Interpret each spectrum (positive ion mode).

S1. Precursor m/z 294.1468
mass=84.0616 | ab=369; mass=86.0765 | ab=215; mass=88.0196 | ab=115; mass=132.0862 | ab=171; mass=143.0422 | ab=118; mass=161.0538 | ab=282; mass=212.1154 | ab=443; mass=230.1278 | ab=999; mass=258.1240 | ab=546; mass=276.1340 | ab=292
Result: Best ion formula, uncertain: C14H20N3O4+. A better scan would help confirm this. Confidence 0.58. It comes off at 0.9 min.
Annotated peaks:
212.1154 = C10H16N2O3+•
230.1278 = C13H16N3O+ (CH2O2 + H2O lost)
258.1240 = C14H16N3O2+ (2 H2O lost)
276.1340 = C14H18N3O3+ (H2O lost)
Candidates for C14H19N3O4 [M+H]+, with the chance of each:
Phe-Gln, NC(=O)CCC(NC(=O)C(N)Cc1ccccc1)C(=O)O (0.25)
other (0.75)

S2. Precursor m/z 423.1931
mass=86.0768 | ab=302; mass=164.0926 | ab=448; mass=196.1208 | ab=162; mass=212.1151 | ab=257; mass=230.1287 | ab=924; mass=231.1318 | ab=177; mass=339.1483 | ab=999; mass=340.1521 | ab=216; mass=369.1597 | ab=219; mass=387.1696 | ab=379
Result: Losses from the precursor: 3 H2O to 369.1597. Formula: undetermined. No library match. It comes off at 0.9 min.

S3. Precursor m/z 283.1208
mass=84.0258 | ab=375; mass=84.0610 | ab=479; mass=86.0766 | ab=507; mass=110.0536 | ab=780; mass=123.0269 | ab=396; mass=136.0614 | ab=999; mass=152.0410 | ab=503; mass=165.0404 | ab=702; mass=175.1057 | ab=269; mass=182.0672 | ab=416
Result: Formula: undetermined. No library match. It comes off at 1.0 min.

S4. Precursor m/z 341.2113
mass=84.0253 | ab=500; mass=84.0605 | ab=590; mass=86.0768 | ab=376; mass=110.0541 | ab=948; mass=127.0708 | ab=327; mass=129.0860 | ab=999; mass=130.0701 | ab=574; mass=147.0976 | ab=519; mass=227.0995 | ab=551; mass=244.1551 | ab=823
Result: Best ion formula, uncertain: C22H29O3+. Much of the strong signal is not assigned to this ion. It comes off at 1.0 min.

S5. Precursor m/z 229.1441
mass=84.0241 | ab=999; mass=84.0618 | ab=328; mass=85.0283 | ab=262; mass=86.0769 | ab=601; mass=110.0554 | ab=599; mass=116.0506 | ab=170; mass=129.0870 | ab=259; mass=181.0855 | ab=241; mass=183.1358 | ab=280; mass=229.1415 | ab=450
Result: Formula: undetermined. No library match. It comes off at 1.3 min.

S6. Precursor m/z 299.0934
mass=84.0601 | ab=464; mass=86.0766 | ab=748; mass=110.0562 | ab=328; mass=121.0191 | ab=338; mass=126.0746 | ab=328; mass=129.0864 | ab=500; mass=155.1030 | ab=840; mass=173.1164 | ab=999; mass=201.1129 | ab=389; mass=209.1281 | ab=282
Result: Formula: undetermined. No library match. It comes off at 1.4 min.

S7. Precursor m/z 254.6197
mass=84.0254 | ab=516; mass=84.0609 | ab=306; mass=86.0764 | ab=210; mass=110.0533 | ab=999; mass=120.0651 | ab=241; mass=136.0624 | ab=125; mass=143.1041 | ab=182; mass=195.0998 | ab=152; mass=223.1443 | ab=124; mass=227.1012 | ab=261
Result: Formula: undetermined. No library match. It comes off at 1.4 min.

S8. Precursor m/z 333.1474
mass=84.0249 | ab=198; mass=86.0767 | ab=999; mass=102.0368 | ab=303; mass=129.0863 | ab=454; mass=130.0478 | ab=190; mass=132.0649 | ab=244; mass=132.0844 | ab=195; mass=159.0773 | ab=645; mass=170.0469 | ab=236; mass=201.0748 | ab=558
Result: Low-mass fragments fit 132.0649 C5H10NO3+. Formula: undetermined. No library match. It comes off at 1.5 min.

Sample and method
Mass spectrometer: maXis
Preparation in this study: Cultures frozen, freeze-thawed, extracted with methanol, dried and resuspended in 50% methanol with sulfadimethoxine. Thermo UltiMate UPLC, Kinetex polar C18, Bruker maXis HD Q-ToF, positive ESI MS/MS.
Sample: time: 72 h anaerobic incubation; method: polar C18 reverse phase, positive ESI, maXis Q-ToF; medium: reinforced clostridial medium with bile salts; run type: medium control; strain: Gardnerella vaginalis JCP7719; extract: methanol
Dataset: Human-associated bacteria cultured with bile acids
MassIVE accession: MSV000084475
